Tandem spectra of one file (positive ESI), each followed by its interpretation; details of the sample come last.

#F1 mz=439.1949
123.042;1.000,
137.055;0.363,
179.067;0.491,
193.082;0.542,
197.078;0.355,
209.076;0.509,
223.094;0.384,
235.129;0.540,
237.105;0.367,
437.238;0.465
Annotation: Tentative composition C20H32NaO9+. This spectrum alone may not be enough to confirm it. (p = 0.57). RT 11.0 min.
Peak formulas, by exact mass: 123.042 C5H8NaO2+; 179.067 C8H12NaO3+; 193.082 C9H14NaO3+; 197.078 C8H14NaO4+; 223.094 C10H16NaO4+; 235.129 C12H20NaO3+

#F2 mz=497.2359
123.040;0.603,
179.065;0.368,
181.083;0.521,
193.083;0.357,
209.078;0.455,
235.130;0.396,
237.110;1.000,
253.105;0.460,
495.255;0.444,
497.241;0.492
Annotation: Likely formula C23H38O10 ([M+Na]+, ion C23H38NaO10+). A better scan would help confirm this. (p = 0.80). RT 11.6 min.
Peak formulas, by exact mass: 181.083 C8H14NaO3+; 193.083 C9H14NaO3+; 209.078 C9H14NaO4+; 235.130 C12H20NaO3+

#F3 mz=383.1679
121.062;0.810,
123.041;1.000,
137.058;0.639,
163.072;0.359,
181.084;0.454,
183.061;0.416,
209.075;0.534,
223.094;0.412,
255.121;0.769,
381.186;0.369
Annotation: Likely formula C17H28O8 ([M+Na]+, ion C17H28NaO8+). (p = 0.86). RT 12.0 min.
Peak formulas, by exact mass: 121.062 C6H10NaO+; 123.041 C5H8NaO2+; 137.058 C6H10NaO2+; 163.072 C8H12NaO2+; 181.084 C8H14NaO3+; 223.094 C10H16NaO4+; 255.121 C13H19O5+

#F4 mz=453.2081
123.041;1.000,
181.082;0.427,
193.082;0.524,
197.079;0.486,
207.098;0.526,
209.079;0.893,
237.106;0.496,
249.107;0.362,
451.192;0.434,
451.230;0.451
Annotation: Likely formula C21H34O9 ([M+Na]+, ion C21H34NaO9+). (p = 0.71). RT 11.2 min.
Peak formulas, by exact mass: 123.041 C5H8NaO2+; 197.079 C8H14NaO4+; 207.098 C10H16NaO3+; 209.079 C9H14NaO4+

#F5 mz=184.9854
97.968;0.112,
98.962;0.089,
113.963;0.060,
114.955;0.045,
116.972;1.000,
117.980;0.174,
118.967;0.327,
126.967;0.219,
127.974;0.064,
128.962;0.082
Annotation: Reads as inorganic or metal-containing ion. (p = 0.80). RT 12.4 min.

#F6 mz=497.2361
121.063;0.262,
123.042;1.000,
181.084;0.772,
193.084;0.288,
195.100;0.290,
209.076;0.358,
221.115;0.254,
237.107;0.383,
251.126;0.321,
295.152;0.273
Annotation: Tentative composition C23H38NaO10+. (p = 0.67). RT 11.1 min.
Peak formulas, by exact mass: 121.063 C6H10NaO+; 123.042 C5H8NaO2+; 181.084 C8H14NaO3+; 193.084 C9H14NaO3+; 195.100 C9H16NaO3+; 221.115 C11H18NaO3+; 251.126 C12H20NaO4+

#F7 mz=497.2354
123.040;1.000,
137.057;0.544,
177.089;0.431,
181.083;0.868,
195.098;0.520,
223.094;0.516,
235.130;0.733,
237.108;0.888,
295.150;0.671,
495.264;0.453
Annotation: Likely formula C23H38O10 ([M+Na]+, ion C23H38NaO10+). A better scan would help confirm this. (p = 0.82). RT 11.9 min.
Peak formulas, by exact mass: 137.057 C6H10NaO2+; 177.089 C9H14NaO2+; 181.083 C8H14NaO3+; 195.098 C9H16NaO3+; 223.094 C10H16NaO4+; 235.130 C12H20NaO3+; 237.108 C11H18NaO4+; 295.150 C14H24NaO5+

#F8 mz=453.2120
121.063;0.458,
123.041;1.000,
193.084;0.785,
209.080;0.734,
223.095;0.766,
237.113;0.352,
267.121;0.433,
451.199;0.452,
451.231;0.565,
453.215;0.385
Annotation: Likely formula C21H34O9 ([M+Na]+, ion C21H34NaO9+). (p = 0.73). RT 11.7 min.
Peak formulas, by exact mass: 123.041 C5H8NaO2+; 193.084 C9H14NaO3+; 209.080 C11H13O4+; 223.095 C12H15O4+; 237.113 C13H17O4+

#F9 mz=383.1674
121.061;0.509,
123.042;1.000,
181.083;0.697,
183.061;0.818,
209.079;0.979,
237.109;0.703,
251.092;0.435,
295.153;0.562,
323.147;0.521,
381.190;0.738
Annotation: Tentative composition C17H28NaO8+. (p = 0.65). RT 11.3 min.
Peak formulas, by exact mass: 121.061 C6H10NaO+; 123.042 C5H8NaO2+; 181.083 C8H14NaO3+; 209.079 C9H14NaO4+; 237.109 C11H18NaO4+; 323.147 C15H24NaO6+

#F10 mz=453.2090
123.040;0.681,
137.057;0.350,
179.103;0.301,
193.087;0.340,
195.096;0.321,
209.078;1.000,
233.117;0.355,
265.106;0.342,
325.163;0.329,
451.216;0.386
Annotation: Tentative composition C21H34NaO9+. A better scan would help confirm this. (p = 0.82). RT 11.9 min.
Peak formulas, by exact mass: 123.040 C5H8NaO2+; 137.057 C6H10NaO2+; 179.103 C9H16NaO2+; 209.078 C9H14NaO4+; 233.117 C14H17O3+; 265.106 C14H17O5+

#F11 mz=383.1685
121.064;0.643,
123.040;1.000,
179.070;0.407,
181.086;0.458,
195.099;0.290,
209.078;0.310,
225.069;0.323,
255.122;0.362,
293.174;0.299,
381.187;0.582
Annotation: Tentative composition C17H28NaO8+. (p = 0.65). RT 11.8 min.
Peak formulas, by exact mass: 121.064 C8H9O+; 179.070 C10H11O3+; 181.086 C10H13O3+; 195.099 C9H16NaO3+; 209.078 C9H14NaO4+; 255.122 C13H19O5+

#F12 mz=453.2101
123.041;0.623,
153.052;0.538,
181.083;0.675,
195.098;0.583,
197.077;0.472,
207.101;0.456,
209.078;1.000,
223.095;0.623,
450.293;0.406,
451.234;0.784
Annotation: Tentative composition C21H34NaO9+. (p = 0.53). RT 11.1 min.
Peak formulas, by exact mass: 123.041 C5H8NaO2+; 153.052 C6H10NaO3+; 181.083 C8H14NaO3+; 195.098 C9H16NaO3+; 197.077 C8H14NaO4+; 207.101 C12H15O3+; 209.078 C9H14NaO4+

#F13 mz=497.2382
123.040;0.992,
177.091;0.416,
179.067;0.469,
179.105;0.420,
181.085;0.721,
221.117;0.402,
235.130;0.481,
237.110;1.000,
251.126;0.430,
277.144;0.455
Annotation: Likely formula C23H38O10 ([M+Na]+, ion C23H38NaO10+). A better scan would help confirm this. (p = 0.77). RT 11.1 min.
Peak formulas, by exact mass: 177.091 C11H13O2+; 179.067 C8H12NaO3+; 181.085 C10H13O3+; 221.117 C13H17O3+; 235.130 C12H20NaO3+; 237.110 C11H18NaO4+; 277.144 C16H21O4+

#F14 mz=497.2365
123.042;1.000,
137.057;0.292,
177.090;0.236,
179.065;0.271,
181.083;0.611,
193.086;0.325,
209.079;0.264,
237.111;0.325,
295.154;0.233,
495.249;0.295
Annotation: Likely formula C23H38O10 ([M+Na]+, ion C23H38NaO10+). (p = 0.85). RT 12.0 min.
Peak formulas, by exact mass: 123.042 C5H8NaO2+; 137.057 C6H10NaO2+; 177.090 C11H13O2+; 181.083 C8H14NaO3+; 193.086 C11H13O3+; 209.079 C9H14NaO4+; 237.111 C13H17O4+; 295.154 C16H23O5+

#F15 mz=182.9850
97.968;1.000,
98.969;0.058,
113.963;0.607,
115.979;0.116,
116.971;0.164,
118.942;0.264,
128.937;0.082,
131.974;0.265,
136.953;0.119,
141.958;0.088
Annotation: Reads as inorganic or metal-containing ion. (p = 0.80). RT 12.6 min.

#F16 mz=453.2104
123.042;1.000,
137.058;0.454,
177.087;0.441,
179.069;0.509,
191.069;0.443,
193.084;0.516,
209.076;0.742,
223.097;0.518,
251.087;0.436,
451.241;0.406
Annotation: Tentative composition C21H34NaO9+. A better scan would help confirm this. (p = 0.83). RT 11.1 min.
Peak formulas, by exact mass: 123.042 C5H8NaO2+; 137.058 C6H10NaO2+; 191.069 C11H11O3+; 223.097 C12H15O4+

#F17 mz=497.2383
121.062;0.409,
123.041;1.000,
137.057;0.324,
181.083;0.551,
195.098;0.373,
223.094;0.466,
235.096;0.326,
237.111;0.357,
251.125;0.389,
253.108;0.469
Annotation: Tentative composition C23H38NaO10+. (p = 0.65). RT 10.9 min.
Peak formulas, by exact mass: 121.062 C6H10NaO+; 123.041 C5H8NaO2+; 137.057 C6H10NaO2+; 181.083 C8H14NaO3+; 195.098 C9H16NaO3+; 223.094 C10H16NaO4+; 235.096 C13H15O4+; 237.111 C13H17O4+; 251.125 C12H20NaO4+; 253.108 C13H17O5+

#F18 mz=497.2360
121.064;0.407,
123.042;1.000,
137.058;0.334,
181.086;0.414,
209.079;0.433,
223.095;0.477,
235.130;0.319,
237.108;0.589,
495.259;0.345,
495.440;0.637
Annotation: Tentative composition C23H38NaO10+. (p = 0.65). RT 11.2 min.
Peak formulas, by exact mass: 121.064 C8H9O+; 123.042 C5H8NaO2+; 137.058 C6H10NaO2+; 181.086 C10H13O3+; 209.079 C9H14NaO4+; 223.095 C12H15O4+; 235.130 C12H20NaO3+; 237.108 C11H18NaO4+

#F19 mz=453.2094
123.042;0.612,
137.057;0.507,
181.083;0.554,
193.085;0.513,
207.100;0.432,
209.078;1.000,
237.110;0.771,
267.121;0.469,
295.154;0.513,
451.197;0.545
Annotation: Tentative composition C21H34NaO9+. A better scan would help confirm this. (p = 0.77). RT 11.4 min.
Peak formulas, by exact mass: 123.042 C5H8NaO2+; 137.057 C6H10NaO2+; 181.083 C8H14NaO3+; 193.085 C11H13O3+; 207.100 C12H15O3+; 209.078 C9H14NaO4+; 237.110 C11H18NaO4+; 267.121 C14H19O5+; 295.154 C16H23O5+

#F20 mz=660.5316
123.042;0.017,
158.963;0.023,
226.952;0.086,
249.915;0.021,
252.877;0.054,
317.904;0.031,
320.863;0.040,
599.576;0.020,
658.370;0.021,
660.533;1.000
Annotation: Reads as inorganic or metal-containing ion. (p = 0.65). RT 12.3 min.

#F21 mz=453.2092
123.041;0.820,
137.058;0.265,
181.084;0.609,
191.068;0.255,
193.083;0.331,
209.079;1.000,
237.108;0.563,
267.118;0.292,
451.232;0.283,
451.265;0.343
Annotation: Tentative composition C21H34NaO9+. A better scan would help confirm this. (p = 0.79). RT 11.3 min.
Peak formulas, by exact mass: 123.041 C5H8NaO2+; 181.084 C8H14NaO3+; 191.068 C9H12NaO3+; 193.083 C9H14NaO3+; 209.079 C9H14NaO4+; 267.118 C12H20NaO5+

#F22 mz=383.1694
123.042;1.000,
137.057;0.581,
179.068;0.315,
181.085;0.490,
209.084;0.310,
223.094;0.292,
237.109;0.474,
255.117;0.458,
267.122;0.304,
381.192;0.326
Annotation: Tentative composition C17H28NaO8+. (p = 0.65). RT 11.8 min.
Peak formulas, by exact mass: 123.042 C5H8NaO2+; 137.057 C6H10NaO2+; 179.068 C8H12NaO3+; 181.085 C10H13O3+; 223.094 C10H16NaO4+; 237.109 C11H18NaO4+; 267.122 C14H19O5+

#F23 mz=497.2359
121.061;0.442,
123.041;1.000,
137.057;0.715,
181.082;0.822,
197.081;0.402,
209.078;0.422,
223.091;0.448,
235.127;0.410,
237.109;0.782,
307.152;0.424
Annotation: Tentative composition C23H38NaO10+. (p = 0.67). RT 11.9 min.
Peak formulas, by exact mass: 121.061 C6H10NaO+; 123.041 C5H8NaO2+; 137.057 C6H10NaO2+; 197.081 C10H13O4+; 209.078 C9H14NaO4+; 237.109 C11H18NaO4+

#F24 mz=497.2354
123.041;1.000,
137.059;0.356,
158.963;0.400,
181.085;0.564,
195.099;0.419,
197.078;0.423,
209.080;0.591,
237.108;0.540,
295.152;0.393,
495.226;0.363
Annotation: Likely formula C23H38O10 ([M+Na]+, ion C23H38NaO10+). A better scan would help confirm this. (p = 0.84). RT 12.2 min.
Peak formulas, by exact mass: 123.041 C5H8NaO2+; 137.059 C8H9O2+; 181.085 C10H13O3+; 195.099 C9H16NaO3+; 197.078 C8H14NaO4+; 209.080 C11H13O4+

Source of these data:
MS platform: maXis
Run details: run type: standard; method: LC-MS/MS positive mode, maXis Q-ToF; material: synthetic N-acyl amide mixture from C17:1 fatty acid
Project: Synthetic mixtures of acyl amides
